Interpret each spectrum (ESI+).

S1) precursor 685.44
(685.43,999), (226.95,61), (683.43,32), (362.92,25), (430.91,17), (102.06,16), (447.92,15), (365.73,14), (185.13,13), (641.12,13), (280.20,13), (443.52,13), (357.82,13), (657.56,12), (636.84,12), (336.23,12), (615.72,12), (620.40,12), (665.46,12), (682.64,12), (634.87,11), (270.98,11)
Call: Ion formula C42H63NaO4P+; adduct and structure open. This ion alone may not settle the call. Observed at 713 s.

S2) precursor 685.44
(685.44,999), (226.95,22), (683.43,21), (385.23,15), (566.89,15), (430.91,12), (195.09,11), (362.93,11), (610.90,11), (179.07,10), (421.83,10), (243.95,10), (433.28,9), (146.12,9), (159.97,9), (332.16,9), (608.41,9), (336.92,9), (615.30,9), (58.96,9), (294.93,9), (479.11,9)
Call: Ion formula C42H63NaO4P+; adduct and structure open. This ion alone may not settle the call. Observed at 743 s.

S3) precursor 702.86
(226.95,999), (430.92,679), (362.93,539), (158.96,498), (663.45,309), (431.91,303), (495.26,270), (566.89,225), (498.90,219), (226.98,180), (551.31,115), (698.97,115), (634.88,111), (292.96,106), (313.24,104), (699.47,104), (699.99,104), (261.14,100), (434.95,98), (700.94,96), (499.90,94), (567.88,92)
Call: Likely salt cluster ion: C10H6O16F6Na9+. A better scan would help confirm this. Observed at 720 s.

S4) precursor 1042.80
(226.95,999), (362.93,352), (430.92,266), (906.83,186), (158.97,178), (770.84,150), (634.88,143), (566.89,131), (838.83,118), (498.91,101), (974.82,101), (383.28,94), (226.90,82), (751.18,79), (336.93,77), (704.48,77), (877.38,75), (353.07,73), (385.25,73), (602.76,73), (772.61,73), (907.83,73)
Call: Ion formula probably C64H109NNaO8+. This ion alone may not settle the call. Observed at 739 s.

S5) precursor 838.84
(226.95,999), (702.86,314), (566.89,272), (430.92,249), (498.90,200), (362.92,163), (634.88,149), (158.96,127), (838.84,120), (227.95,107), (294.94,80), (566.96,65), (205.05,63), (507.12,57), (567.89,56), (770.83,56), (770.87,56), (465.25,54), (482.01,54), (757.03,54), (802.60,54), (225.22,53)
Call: Likely salt cluster ion: C12H8O20F6Na11+. Observed at 741 s.

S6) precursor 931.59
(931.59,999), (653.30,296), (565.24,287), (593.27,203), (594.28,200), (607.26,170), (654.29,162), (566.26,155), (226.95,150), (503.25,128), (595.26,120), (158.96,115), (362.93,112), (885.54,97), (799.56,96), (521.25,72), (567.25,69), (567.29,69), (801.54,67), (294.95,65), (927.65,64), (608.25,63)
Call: Fragment formulas: 653.30 C37H41N4O7+, 565.24 C33H33N4O5+. Ion formula probably C57H79N4O7+. Observed at 738 s.
Chance of each structure for C57H78N4O7 [M+H]+: C=Cc1c(C)c2cc3nc(c4c5nc(cc6[nH]c(cc1[nH]2)c(C)c6CC)C(C)=C5C(=O)OC4(OCC)C(=O)OC)C(CCC(=O)OCC=C(C)CCCC(C)CCCC(C)CCCC(C)C)C3C (31%) | porphyrinolactone, C=Cc1c(C)c2cc3nc(c4c5[nH]c(cc6nc(cc1[nH]2)C(C)=C6CC)c(C)c5C(=O)OC4(OCC)C(=O)OC)C(CCC(=O)OCC=C(C)CCCC(C)CCCC(C)CCCC(C)C)C3C (3%) | other (66%)

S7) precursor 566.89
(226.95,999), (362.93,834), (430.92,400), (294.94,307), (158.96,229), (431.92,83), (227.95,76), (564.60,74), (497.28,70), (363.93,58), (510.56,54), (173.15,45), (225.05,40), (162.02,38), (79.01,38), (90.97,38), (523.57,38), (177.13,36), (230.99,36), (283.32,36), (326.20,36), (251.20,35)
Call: Likely inorganic or metal-containing ion. Observed at 702 s.

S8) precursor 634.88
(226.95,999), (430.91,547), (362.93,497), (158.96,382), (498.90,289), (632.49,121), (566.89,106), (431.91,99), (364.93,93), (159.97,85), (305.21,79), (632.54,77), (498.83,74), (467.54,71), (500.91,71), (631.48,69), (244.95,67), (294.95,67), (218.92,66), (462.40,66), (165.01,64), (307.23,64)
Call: Likely inorganic or metal-containing ion. Observed at 750 s.

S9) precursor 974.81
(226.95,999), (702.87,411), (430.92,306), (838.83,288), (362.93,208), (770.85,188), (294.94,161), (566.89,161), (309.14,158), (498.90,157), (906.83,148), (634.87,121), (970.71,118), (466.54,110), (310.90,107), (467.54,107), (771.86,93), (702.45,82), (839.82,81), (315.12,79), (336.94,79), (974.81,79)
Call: Ion formula probably C63H108NO6+. A better scan would help confirm this. Observed at 726 s.

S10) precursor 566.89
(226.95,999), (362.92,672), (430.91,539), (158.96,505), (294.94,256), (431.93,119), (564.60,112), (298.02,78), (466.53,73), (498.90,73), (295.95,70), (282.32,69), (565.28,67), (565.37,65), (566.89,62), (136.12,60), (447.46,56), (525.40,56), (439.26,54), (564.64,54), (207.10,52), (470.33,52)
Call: Likely inorganic or metal-containing ion. Observed at 733 s.

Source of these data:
Organism or sample type: Cyanobacteria
Acquired on: maXis
Preparation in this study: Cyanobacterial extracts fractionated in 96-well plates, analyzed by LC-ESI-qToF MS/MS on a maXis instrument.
Method: LC-ESI-qToF MS/MS, maXis
Project: Cyanobacteria
